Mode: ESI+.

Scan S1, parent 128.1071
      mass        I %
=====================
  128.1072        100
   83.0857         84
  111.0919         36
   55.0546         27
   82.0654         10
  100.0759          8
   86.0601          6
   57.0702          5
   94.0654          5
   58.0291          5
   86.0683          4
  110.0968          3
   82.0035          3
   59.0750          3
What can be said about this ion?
[M+H]+ of C7H13NO; best candidate, uncertain: N-Cyclohexylformamide, O=CNC1CCCCC1. Estimated probability 0.57. tR 105 s.
Possible structures for C7H13NO [M+H]+ (probability): 0.57 N-Cyclohexylformamide, O=CNC1CCCCC1; 0.43 something else
Fragment ions: 55.0546 C4H7+; 57.0702 C4H9+; 58.0291 C2H4NO+; 82.0654 C5H8N+; 83.0857 C6H11+; 86.0601 C4H8NO+; 94.0654 C6H8N+; 100.0759 C5H10NO+; 110.0968 C7H12N+; 128.1072 precursor

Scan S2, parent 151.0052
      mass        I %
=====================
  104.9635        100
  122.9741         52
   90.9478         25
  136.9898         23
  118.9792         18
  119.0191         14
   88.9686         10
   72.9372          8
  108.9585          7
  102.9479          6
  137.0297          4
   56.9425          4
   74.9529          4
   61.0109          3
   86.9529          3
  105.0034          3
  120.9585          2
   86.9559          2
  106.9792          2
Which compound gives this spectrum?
Reads as inorganic or metal-containing ion. Estimated probability 0.80. tR 105 s.

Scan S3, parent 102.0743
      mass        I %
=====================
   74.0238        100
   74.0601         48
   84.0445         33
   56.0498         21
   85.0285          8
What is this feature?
No confident formula. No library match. tR 110 s.

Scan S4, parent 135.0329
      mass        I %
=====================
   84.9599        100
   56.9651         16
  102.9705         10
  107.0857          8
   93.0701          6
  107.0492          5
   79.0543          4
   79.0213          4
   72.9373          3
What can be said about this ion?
Reads as calcium adduct ion (CaC3H11O3+). Estimated probability 0.77. tR 103 s.

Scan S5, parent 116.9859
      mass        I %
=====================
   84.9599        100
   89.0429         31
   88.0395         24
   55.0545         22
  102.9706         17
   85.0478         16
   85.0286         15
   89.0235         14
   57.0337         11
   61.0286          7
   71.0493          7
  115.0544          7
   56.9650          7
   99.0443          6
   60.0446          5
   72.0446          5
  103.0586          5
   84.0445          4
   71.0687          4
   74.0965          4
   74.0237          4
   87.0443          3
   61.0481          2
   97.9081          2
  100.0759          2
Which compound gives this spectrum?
Reads as calcium adduct ion (CaC2H5O3+). A better scan would help confirm this. Estimated probability 0.71. tR 107 s.

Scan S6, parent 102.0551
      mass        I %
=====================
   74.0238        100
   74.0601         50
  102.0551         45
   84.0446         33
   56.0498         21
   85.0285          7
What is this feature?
[M+H]+ of C4H7NO2; probably Homoserine lactone, NC1CCOC1=O or a near isomer. Class: Carboxylic acids and derivatives. Estimated probability 0.77. tR 108 s.
Possible structures for C4H7NO2 [M+H]+ (probability): 0.38 Homoserine lactone, NC1CCOC1=O; 0.62 something else
Fragment ions: 56.0498 C3H6N+; 74.0238 C2H4NO2+; 74.0601 C3H8NO+; 84.0446 C4H6NO+; 85.0285 C4H5O2+; 102.0551 precursor

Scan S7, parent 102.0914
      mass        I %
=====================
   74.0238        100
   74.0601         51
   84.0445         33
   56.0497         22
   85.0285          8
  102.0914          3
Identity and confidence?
Ion formula C5H12NO+; adduct and structure open. Some main peaks are unassigned, so the spectrum may be mixed. tR 106 s.

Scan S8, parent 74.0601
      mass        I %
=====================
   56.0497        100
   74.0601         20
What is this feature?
Ion formula C3H8NO+; adduct and structure open. May be an in-source fragment. Estimated probability 1.00. tR 105 s.
Fragment ions: 56.0497 C3H6N+; 74.0601 precursor

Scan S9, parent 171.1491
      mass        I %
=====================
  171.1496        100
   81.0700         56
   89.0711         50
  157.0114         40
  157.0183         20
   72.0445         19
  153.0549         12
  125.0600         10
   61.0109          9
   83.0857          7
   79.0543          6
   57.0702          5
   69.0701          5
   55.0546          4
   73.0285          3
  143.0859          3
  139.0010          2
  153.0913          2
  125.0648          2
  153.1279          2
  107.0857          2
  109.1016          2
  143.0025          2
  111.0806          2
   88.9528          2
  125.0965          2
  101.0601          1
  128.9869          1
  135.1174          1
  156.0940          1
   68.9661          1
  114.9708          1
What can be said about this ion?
C9H19N2O+; most likely C9H18N2O as [M+H]+. No structure assigned. Estimated probability 0.88. tR 108 s.
Fragment ions: 55.0546 C4H7+; 57.0702 C4H9+; 69.0701 C5H9+; 72.0445 C3H6NO+; 79.0543 C6H7+; 81.0700 C6H9+; 83.0857 C6H11+; 89.0711 C3H9N2O+; 171.1496 precursor

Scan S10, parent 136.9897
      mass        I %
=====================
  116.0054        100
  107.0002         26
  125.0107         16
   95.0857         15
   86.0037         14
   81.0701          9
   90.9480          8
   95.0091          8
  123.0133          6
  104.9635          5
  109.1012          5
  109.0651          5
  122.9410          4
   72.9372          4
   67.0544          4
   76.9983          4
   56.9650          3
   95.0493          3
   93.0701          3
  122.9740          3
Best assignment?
Reads as iron adduct ion (FeC2H9O3+). A better scan would help confirm this. Estimated probability 0.95. tR 103 s.

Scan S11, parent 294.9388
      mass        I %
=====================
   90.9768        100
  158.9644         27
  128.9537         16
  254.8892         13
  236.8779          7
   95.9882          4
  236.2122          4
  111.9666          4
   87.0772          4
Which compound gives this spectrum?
Reads as inorganic or metal-containing ion. Estimated probability 0.65. tR 108 s.

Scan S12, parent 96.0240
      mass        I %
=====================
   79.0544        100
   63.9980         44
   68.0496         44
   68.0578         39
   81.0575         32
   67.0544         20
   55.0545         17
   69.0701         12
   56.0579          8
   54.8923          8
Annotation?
Losses from the precursor: CH4O to 63.9980. No confident formula. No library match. tR 108 s.

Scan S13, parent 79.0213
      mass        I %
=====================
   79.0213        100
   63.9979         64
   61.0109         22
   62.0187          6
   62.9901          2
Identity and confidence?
[M+H]+ of C2H6OS: Dimethyl sulfoxide, C[S+](C)[O-]. Estimated probability 0.90. tR 110 s.
Possible structures for C2H6OS [M+H]+ (probability): 0.90 Dimethyl sulfoxide, C[S+](C)[O-]; 0.10 something else
Fragment ions: 61.0109 C2H5S+; 79.0213 precursor

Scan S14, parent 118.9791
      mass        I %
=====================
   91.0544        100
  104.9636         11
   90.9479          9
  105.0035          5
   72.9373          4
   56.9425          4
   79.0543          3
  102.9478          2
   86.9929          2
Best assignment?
Reads as iron adduct ion (FeC2H7O2+). A better scan would help confirm this. Estimated probability 0.95. tR 104 s.

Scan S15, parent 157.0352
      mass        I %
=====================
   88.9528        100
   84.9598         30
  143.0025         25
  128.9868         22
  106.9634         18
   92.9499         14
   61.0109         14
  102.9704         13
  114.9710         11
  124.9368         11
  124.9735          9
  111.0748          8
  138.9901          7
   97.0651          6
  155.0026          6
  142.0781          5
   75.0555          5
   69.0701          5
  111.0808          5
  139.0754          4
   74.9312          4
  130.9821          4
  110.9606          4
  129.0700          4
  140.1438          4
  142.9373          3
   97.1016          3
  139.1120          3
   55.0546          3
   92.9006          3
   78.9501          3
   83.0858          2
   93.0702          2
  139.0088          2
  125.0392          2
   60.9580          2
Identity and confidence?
Ion formula probably C4H13O2S2+. Another ion of the same compound would help confirm this. tR 104 s.

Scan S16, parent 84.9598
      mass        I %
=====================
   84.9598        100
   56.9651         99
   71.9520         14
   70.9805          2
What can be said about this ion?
Reads as inorganic or metal-containing ion. A better scan would help confirm this. Estimated probability 0.78. tR 103 s.

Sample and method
Acquired on: Q Exactive HF
Preparation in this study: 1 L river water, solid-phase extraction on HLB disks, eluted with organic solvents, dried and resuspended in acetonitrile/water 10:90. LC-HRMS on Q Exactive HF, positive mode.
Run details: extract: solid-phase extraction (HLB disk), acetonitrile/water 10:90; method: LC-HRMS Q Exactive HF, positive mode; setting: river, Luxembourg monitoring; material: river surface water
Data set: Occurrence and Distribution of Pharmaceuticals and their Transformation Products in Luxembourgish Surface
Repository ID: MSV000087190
